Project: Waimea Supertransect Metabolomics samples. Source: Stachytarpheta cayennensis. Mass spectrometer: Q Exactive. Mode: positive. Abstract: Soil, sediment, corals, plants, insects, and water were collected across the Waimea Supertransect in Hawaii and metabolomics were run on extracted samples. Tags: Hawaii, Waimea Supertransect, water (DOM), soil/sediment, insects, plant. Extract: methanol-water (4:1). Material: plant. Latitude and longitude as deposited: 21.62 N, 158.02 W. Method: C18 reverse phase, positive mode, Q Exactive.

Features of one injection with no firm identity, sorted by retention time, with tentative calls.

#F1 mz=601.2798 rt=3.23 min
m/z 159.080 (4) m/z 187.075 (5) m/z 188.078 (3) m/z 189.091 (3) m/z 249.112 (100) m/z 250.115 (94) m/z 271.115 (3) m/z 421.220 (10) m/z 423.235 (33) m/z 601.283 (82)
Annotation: Best ion formula, uncertain: C27H46NaO13+.
Fragment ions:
  187.075: C12H11O2+
  249.112: C14H17O4+
  421.220: C21H34NaO7+ (loss of C6H12O6)
  423.235: C21H36NaO7+ (loss of C6H10O6)
  601.283: C27H46NaO13+ precursor

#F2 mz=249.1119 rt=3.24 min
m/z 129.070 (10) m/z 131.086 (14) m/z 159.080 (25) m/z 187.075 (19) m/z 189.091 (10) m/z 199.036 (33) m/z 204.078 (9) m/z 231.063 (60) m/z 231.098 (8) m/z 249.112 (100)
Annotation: Ion formula C14H17O4+; adduct and structure open. A better scan would help confirm this.

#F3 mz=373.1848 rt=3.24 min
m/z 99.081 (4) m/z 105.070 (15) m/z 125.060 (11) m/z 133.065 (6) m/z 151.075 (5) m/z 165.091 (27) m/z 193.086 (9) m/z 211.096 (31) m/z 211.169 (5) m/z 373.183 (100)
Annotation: Formula candidates: C18H29O8+ (97% of fragment height). Assuming C18H29O8+: peaks explained: 211.169 C13H23O2+, 211.096 C11H15O4+, 193.086 C11H13O3+, 165.091 C10H13O2+, 151.075 C9H11O2+, 133.065 C9H9O+, 125.060 C7H9O2+, 105.070 C8H9+, 99.081 C6H11O+.

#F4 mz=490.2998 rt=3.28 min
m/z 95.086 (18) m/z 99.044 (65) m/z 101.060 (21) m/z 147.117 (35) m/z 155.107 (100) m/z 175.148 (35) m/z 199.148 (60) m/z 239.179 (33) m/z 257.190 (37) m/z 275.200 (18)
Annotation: Formula candidates: C24H44NO9+ (96% of fragment height); C28H44NO4S+ (100% of fragment height). Low-mass fragments fit 155.107 C9H15O2+, 147.117 C11H15+, 101.060 C5H9O2+, 99.044 C5H7O2+, 95.086 C7H11+.

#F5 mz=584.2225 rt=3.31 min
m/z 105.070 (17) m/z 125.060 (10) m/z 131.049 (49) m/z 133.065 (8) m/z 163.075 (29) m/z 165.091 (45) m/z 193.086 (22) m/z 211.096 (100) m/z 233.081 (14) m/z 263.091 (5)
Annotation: Low-mass fragments fit 125.060 C7H9O2+, 105.070 C8H9+.

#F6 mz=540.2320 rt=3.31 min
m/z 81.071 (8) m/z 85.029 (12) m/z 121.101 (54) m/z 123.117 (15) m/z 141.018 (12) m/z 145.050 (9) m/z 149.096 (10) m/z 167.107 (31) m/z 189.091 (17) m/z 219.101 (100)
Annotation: Low-mass fragments fit 149.096 C10H13O+, 145.050 C6H9O4+, 123.117 C9H15+, 121.101 C9H13+, 85.029 C4H5O2+, 81.071 C6H9+.

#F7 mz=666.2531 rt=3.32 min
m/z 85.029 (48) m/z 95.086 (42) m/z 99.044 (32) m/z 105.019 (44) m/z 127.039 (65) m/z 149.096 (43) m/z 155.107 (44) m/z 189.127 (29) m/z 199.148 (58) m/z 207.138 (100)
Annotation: Formula candidates: C27H44N3O14S+ (100% of fragment height); C35H40NO12+ (96% of fragment height). Assuming C27H44N3O14S+: fragments: 207.138 C13H19O2+, 199.148 C15H19+, 189.127 C13H17O+, 155.107 C9H15O2+, 149.096 C10H13O+, 127.039 C6H7O3+, 105.019 C3H5O4+, 99.044 C5H7O2+, 95.086 C7H11+, 85.029 C4H5O2+.

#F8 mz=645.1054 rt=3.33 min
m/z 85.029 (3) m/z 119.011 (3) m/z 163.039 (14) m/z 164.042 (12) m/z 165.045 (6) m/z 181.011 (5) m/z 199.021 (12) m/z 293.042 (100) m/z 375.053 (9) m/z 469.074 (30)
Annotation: [M+Na]+ of C27H26O17; a weak lead is O=C(O)C1OC(Oc2cc3oc(-c4ccccc4)cc(=O)c3c(O)c2OC2OC(C(=O)O)C(O)C(O)C2O)C(O)C(O)C1O or something close to it.
Fragment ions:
  163.039: C9H7O3+
  181.011: C6H6NaO5+
  199.021: C6H8NaO6+
  293.042: C15H10NaO5+
  375.053: C12H16NaO12+
  469.074: C21H18NaO11+ (loss of C6H8O6)

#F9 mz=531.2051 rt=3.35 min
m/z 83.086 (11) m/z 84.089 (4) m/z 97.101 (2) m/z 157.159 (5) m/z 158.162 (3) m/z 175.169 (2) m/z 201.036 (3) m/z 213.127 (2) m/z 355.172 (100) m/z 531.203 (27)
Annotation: Losses from the precursor: C6H8O6 to 355.172. Low-mass fragments fit 83.086 C6H11+.

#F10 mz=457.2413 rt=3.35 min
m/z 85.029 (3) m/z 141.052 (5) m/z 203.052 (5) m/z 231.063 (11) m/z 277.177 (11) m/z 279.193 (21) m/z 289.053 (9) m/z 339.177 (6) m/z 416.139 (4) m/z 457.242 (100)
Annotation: Likely formula C21H38O9 ([M+Na]+, ion C21H38NaO9+).
Candidates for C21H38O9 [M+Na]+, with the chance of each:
  C=CC(C)(CCC=C(C)CC(O)C(O)C(C)(C)O)OC1OC(CO)C(O)C(O)C1O (in silico) (15%)
  CC(=CCOC1OC(CO)C(O)C(O)C1O)CCC=C(C)CC(O)C(O)C(C)(C)O (in silico) (3%)
  none of these (82%)
Fragment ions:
  85.029: C4H5O2+
  141.052: C5H10NaO3+
  203.052: C6H12NaO6+
  277.177: C15H26NaO3+ (loss of C6H12O6)
  279.193: C15H28NaO3+ (loss of C6H10O6)
  289.053: C9H14NaO9+ (loss of C12H24)
  339.177: C16H28NaO6+ (loss of C5H10O3)
  457.242: C21H38NaO9+ precursor

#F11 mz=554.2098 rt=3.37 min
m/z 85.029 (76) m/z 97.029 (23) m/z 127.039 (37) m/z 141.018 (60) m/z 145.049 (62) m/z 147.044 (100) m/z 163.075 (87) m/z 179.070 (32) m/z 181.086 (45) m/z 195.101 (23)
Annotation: Low-mass fragments fit 127.039 C6H7O3+, 97.029 C5H5O2+, 85.029 C4H5O2+.

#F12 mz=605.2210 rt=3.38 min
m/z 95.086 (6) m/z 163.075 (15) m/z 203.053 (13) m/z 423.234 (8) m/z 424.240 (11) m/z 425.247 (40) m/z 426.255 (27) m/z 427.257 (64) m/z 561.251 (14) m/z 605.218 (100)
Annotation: Best ion formula, uncertain: C28H38NaO13+. Another ion of the same compound would help confirm this.

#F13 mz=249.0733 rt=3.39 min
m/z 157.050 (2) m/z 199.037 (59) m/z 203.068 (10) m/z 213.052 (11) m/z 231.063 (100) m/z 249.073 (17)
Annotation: Tentatively Genipin, COC(=O)C1=COC(O)C2C(CO)=CCC12 (C11H14O5, [M+Na]+). Class: Prenol lipids.
Candidates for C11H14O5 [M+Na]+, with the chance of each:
  Genipin, COC(=O)C1=COC(O)C2C(CO)=CCC12 (58%)
  COC(=O)C1=C2CCC(C)=C2C(O)OC1O (7%)
  none of these (35%)
Fragment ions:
  203.068: C10H12NaO3+ (loss of CH2O2)
  231.063: C11H12NaO4+ (loss of H2O)
  249.073: C11H14NaO5+ precursor

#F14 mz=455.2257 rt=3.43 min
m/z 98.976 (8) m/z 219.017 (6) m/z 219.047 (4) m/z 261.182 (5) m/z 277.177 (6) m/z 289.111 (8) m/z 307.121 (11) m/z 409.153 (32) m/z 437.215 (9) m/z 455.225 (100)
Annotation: Best ion formula, uncertain: C21H36NaO9+.

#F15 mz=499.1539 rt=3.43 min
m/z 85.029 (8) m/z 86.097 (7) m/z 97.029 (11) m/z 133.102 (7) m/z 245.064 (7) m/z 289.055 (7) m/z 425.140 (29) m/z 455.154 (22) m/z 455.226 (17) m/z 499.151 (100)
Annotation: Low-mass fragments fit 133.102 C10H13+, 97.029 C5H5O2+, 86.097 C5H12N+. Commonly read as 86.097 (leucine or isoleucine immonium), though other structures fit.

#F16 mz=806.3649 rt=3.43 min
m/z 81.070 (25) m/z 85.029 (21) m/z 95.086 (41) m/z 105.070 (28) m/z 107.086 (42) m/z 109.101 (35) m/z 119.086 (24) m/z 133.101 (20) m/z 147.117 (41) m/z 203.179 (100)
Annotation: Low-mass fragments fit 147.117 C11H15+, 133.101 C10H13+, 119.086 C9H11+, 109.101 C8H13+, 107.086 C8H11+, 105.070 C8H9+, 95.086 C7H11+, 85.029 C4H5O2+, 81.070 C6H9+.

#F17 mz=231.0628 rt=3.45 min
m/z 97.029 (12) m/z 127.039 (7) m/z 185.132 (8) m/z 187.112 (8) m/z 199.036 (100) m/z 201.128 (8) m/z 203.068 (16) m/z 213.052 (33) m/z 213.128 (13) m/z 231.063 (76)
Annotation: Likely formula C11H12O4 ([M+Na]+, ion C11H12NaO4+). A better scan would help confirm this.
Fragment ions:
  97.029: C5H5O2+ (loss of C6H7NaO2)
  127.039: C6H7O3+ (loss of C5H5NaO)
  199.036: C10H8NaO3+ (loss of CH4O)
  203.068: C10H12NaO3+ (loss of CO)
  213.052: C11H10NaO3+ (loss of H2O)
  231.063: C11H12NaO4+ precursor

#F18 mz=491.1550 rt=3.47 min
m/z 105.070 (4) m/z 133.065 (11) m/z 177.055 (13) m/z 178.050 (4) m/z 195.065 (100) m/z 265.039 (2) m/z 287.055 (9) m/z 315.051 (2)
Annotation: Best ion formula, uncertain: C24H27O11+.
Candidates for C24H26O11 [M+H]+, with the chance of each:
  COc1cc(C=CC(=O)OCC2OC(OC(C(=O)O)c3ccccc3)C(O)C(O)C2O)ccc1O (in silico) (13%)
  COc1cc(C=CC(=O)OCC2OC(Oc3ccc(C=O)cc3OC)C(O)C(O)C2O)ccc1O (5%)
  none of these (82%)
Fragment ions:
  133.065: C9H9O+
  177.055: C10H9O3+
  195.065: C10H11O4+
  287.055: C15H11O6+

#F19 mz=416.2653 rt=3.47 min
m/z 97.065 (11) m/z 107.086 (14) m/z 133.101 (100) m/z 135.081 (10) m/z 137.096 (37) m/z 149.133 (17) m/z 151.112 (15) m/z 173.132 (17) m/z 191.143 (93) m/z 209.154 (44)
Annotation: Likely formula C21H34O7 ([M+NH4]+, ion C21H38NO7+).
Fragment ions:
  97.065: C6H9O+
  107.086: C8H11+
  133.101: C10H13+
  135.081: C9H11O+
  137.096: C9H13O+
  149.133: C11H17+
  151.112: C10H15O+
  173.132: C13H17+
  191.143: C13H19O+
  209.154: C13H21O2+

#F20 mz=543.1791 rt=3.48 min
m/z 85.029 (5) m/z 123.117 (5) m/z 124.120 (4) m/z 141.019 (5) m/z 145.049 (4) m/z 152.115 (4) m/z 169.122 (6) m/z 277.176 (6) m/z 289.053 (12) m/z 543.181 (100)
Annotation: Low-mass fragments fit 169.122 C10H17O2+, 141.019 C6H5O4+, 123.117 C9H15+, 85.029 C4H5O2+.

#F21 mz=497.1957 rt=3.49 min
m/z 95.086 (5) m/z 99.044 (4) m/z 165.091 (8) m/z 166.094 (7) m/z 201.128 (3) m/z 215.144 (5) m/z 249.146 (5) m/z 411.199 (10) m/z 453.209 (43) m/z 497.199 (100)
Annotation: Low-mass fragments fit 99.044 C5H7O2+, 95.086 C7H11+.

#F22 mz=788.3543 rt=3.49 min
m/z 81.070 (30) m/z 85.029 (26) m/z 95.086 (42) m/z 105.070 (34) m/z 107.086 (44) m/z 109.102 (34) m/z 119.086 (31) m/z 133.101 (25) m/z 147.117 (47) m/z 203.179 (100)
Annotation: Low-mass fragments fit 147.117 C11H15+, 133.101 C10H13+, 119.086 C9H11+, 109.102 C8H13+, 107.086 C8H11+, 105.070 C8H9+, 95.086 C7H11+, 85.029 C4H5O2+, 81.070 C6H9+.

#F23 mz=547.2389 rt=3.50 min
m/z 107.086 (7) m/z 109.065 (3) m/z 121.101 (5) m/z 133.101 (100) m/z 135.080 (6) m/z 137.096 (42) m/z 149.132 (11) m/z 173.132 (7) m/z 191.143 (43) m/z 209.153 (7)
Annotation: Best ion formula, uncertain: C25H39O13+. Class: Fatty Acyls.
Fragment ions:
  107.086: C8H11+
  121.101: C9H13+
  133.101: C10H13+
  135.080: C9H11O+
  137.096: C9H13O+
  149.132: C11H17+
  173.132: C13H17+
  191.143: C13H19O+
  209.153: C13H21O2+

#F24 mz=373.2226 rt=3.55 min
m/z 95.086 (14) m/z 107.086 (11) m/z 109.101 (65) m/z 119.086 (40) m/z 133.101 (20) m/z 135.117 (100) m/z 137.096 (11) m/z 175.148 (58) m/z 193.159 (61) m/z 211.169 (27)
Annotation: Likely formula C19H32O7 ([M+H]+, ion C19H33O7+). Class: Fatty Acyls.
Candidates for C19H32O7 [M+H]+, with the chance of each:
  CC1=CC(=O)CC(C)(C)C1CCC(C)OC1OC(CO)C(O)C(O)C1O (12%)
  none of these (88%)
Fragment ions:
  95.086: C7H11+
  107.086: C8H11+
  109.101: C8H13+
  119.086: C9H11+
  133.101: C10H13+
  135.117: C10H15+
  137.096: C9H13O+
  175.148: C13H19+ (loss of C6H14O7)
  193.159: C13H21O+ (loss of C6H12O6)
  211.169: C13H23O2+ (loss of C6H10O5)

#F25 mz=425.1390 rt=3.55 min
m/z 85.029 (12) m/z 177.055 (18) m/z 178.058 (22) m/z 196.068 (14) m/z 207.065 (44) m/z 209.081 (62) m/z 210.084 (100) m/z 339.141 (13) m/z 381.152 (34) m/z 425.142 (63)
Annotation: Formula candidates: C15H25N2O12+ (84% of fragment height). Low-mass fragments fit 85.029 C4H5O2+.

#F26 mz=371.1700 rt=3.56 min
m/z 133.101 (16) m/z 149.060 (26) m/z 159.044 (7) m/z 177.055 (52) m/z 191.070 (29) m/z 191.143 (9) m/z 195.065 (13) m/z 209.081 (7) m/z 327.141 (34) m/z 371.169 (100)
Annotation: Best ion formula, uncertain: C18H27O8+. Another ion of the same compound would help confirm this.
Fragment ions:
  133.101: C10H13+
  149.060: C9H9O2+
  159.044: C10H7O2+
  177.055: C10H9O3+ (loss of C8H18O5)
  191.070: C11H11O3+ (loss of C7H16O5)
  191.143: C13H19O+ (loss of C5H8O7)
  195.065: C10H11O4+ (loss of C8H16O4)
  209.081: C11H13O4+ (loss of C7H14O4)
  371.169: C18H27O8+ precursor

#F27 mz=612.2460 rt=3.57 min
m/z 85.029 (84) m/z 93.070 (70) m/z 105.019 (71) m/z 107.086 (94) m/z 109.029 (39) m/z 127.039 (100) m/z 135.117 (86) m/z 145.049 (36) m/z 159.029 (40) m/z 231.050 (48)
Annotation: Low-mass fragments fit 159.029 C6H7O5+, 135.117 C10H15+, 127.039 C6H7O3+, 109.029 C6H5O2+, 107.086 C8H11+, 105.019 C3H5O4+, 93.070 C7H9+, 85.029 C4H5O2+.

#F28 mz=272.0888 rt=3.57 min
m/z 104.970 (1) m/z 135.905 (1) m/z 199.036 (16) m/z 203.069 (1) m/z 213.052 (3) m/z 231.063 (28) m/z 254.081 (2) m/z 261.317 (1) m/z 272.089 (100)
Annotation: Best ion formula, uncertain: C13H15NNaO4+. Another ion of the same compound would help confirm this.
Fragment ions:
  199.036: C10H8NaO3+ (loss of C3H7NO)
  203.069: C10H12NaO3+ (loss of C3H3NO)
  213.052: C11H10NaO3+ (loss of C2H5NO)
  231.063: C11H12NaO4+ (loss of C2H3N)
  272.089: C13H15NNaO4+ precursor

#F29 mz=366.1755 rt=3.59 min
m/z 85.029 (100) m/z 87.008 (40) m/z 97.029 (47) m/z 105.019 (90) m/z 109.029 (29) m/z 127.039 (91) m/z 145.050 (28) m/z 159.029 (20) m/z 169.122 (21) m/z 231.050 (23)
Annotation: [M+NH4]+ of C15H24O9; a weak lead is CCC=CCCOC1OC(COC(=O)CC(=O)O)C(O)C(O)C1O or something close to it.
Candidates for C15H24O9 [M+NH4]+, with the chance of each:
  CCC=CCCOC1OC(COC(=O)CC(=O)O)C(O)C(O)C1O (43%)
  none of these (57%)
Fragment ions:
  85.029: C4H5O2+
  87.008: C3H3O3+
  97.029: C5H5O2+
  105.019: C3H5O4+
  109.029: C6H5O2+
  127.039: C6H7O3+
  145.050: C6H9O4+
  159.029: C6H7O5+
  169.122: C10H17O2+ (loss of C5H11NO7)

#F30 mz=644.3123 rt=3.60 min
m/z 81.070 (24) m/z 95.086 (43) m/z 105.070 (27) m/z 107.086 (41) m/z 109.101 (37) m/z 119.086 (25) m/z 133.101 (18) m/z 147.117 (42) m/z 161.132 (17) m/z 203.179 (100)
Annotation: Best ion formula, uncertain: C27H50NO16+. Another ion of the same compound would help confirm this.
Fragment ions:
  81.070: C6H9+
  95.086: C7H11+
  105.070: C8H9+
  107.086: C8H11+
  109.101: C8H13+
  119.086: C9H11+
  133.101: C10H13+
  147.117: C11H15+
  161.132: C12H17+
  203.179: C15H23+

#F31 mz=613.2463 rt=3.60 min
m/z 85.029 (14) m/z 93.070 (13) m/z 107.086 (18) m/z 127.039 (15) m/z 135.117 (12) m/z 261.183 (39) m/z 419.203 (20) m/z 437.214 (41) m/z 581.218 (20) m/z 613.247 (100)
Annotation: Likely formula C27H42O14 ([M+Na]+, ion C27H42NaO14+).
Fragment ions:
  85.029: C4H5O2+
  93.070: C7H9+
  107.086: C8H11+
  127.039: C6H7O3+
  135.117: C10H15+
  261.183: C15H26NaO2+
  419.203: C21H32NaO7+ (loss of C6H10O7)
  437.214: C21H34NaO8+ (loss of C6H8O6)
  613.247: C27H42NaO14+ precursor

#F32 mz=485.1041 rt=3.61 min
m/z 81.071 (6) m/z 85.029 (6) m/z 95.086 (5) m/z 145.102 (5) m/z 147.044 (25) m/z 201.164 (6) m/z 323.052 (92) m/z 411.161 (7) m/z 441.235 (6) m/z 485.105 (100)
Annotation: Formula candidates: C19H21N2O13+ (78% of fragment height); C28H21O6S+ (82% of fragment height); C22H22NaO11+ (82% of fragment height). Losses from the precursor: C6H10O5 to 323.052. Low-mass fragments fit 145.102 C11H13+, 95.086 C7H11+, 85.029 C4H5O2+.

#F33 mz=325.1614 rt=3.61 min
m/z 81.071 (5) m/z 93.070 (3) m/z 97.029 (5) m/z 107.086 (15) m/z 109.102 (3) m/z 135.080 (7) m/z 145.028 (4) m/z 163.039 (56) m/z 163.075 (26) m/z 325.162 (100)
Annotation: Best ion formula, uncertain: C15H26NaO6+. Another ion of the same compound would help confirm this.
Fragment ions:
  81.071: C6H9+
  93.070: C7H9+
  97.029: C5H5O2+
  107.086: C8H11+
  109.102: C8H13+
  135.080: C9H11O+ (loss of C6H15NaO5)
  145.028: C9H5O2+ (loss of C6H21NaO4)
  163.039: C9H7O3+ (loss of C6H19NaO3)
  163.075: C10H11O2+ (loss of C5H15NaO4)
  325.162: C15H26NaO6+ precursor

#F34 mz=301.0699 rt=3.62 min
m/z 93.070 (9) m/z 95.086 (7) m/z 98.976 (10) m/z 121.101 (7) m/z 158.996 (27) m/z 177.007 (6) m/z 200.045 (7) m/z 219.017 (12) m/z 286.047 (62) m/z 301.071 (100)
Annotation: Low-mass fragments fit 95.086 C7H11+, 93.070 C7H9+.
